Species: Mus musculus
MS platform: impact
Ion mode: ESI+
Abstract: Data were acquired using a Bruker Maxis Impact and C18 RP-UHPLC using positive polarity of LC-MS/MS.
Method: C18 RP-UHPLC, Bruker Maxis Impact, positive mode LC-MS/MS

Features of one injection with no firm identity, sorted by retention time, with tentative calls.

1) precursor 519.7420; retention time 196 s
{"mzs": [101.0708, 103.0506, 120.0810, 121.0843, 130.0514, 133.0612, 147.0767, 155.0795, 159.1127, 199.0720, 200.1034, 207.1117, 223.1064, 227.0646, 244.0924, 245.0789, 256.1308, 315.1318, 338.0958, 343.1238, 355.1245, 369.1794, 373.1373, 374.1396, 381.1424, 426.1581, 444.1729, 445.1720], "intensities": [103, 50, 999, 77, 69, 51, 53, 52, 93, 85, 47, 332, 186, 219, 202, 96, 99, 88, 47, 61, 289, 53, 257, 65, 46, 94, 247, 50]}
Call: By mass alone: 120.0810 C8H10N+, 101.0708 C4H9N2O+. Possible markers: 120.0810 (phenylalanine immonium). Formula: undetermined. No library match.

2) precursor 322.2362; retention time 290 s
{"mzs": [123.0669, 136.0751, 178.1215, 179.1319, 180.1351, 192.1382, 262.2159, 263.2201, 290.2114, 291.2126, 304.2226, 322.2376], "intensities": [18, 32, 30, 71, 23, 18, 61, 29, 450, 92, 18, 999], "label": ["", "C8H10NO+", "C11H16NO+", "", "", "C12H18NO+", "C17H28NO+ (loss of C2H4O2)", "", "C18H28NO2+ (loss of CH4O)", "", "", "C19H32NO3+ (precursor)"]}
Call: [M+H]+ of C19H31NO3; a weak lead is methyl 12-(5-hydroxy-6-methyl-2-pyridinyl)dodecanoate, COC(=O)CCCCCCCCCCCc1ccc(O)c(C)n1 or something close to it.
Structure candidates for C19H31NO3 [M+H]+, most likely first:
  0.27 methyl 12-(5-hydroxy-6-methyl-2-pyridinyl)dodecanoate, COC(=O)CCCCCCCCCCCc1ccc(O)c(C)n1
  0.73 none of these

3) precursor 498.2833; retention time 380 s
{"mzs": [88.0391, 106.0482, 123.1175, 155.0089, 173.0220, 239.2338, 313.2731, 314.2772, 326.2686], "intensities": [33, 40, 44, 142, 125, 78, 999, 180, 110], "label": ["", "", "C9H15+", "", "", "", "C19H37O3+", "", "C19H36NO3+"]}
Call: Probably LPS 16:0, C22H44NO9P, as [M+H]+.

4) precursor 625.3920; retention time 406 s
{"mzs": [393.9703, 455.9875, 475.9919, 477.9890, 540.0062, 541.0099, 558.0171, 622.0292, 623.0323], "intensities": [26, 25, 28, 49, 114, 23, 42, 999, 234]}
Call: Best ion formula, uncertain: C34H57O10+. This spectrum alone may not be enough to confirm it. Some main peaks are unassigned, so the spectrum may be mixed.

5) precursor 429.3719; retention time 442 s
{"mzs": [137.0970, 163.0748, 165.0909, 166.0941, 205.1219, 355.2152, 371.1884, 373.2255], "intensities": [48, 34, 999, 131, 37, 42, 42, 37], "label": ["", "", "C10H13O2+", "", "", "", "", ""]}
Call: Best ion formula, uncertain: C29H49O2+. This spectrum alone may not be enough to confirm it.
Structure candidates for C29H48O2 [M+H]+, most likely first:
  0.19 Cc1c(C)c2c(c(C)c1O)C=CC(C)(CCCC(C)CCCC(C)CCCC(C)C)O2
  0.81 none of these

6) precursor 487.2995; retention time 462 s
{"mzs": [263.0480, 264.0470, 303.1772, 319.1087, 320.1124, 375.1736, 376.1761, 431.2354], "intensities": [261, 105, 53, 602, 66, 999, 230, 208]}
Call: Best ion formula, uncertain: C29H44O4P+.

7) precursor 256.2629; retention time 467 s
{"mzs": [102.0903, 130.1234, 256.2637], "intensities": [108, 46, 999], "label": ["C5H12NO+", "", "C16H34NO+ (precursor)"]}
Call: Composition C16H34NO+; not identified further.

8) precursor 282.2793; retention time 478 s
{"mzs": [69.0715, 79.0558, 81.0703, 83.0863, 86.0609, 93.0701, 95.0853, 97.0654, 97.1018, 100.0763, 107.0858, 109.1010, 111.0810, 111.1174, 114.0913, 121.1009, 123.1163, 125.0958, 128.1078, 135.1170, 139.1115, 149.1321, 153.1292, 163.1494, 240.2681, 247.2418, 265.2516, 282.2791], "intensities": [372, 212, 410, 999, 236, 544, 470, 513, 917, 724, 617, 370, 674, 227, 670, 718, 214, 483, 340, 733, 281, 541, 218, 355, 640, 386, 299, 620], "label": ["", "", "C6H9+", "C6H11+", "", "C7H9+", "C7H11+", "C6H9O+", "C7H13+", "C5H10NO+", "C8H11+", "C8H13+", "C7H11O+", "C8H15+", "C6H12NO+", "C9H13+", "C9H15+", "C8H13O+", "", "C10H15+", "C9H15O+", "C11H17+", "", "", "C16H34N+ (loss of C2H2O)", "C18H31+ (loss of H2O + NH3)", "C18H33O+ (loss of NH3)", "C18H36NO+ (precursor)"]}
Call: A weak lead: FA 18:1 amide, C18H35NO, [M+H]+.
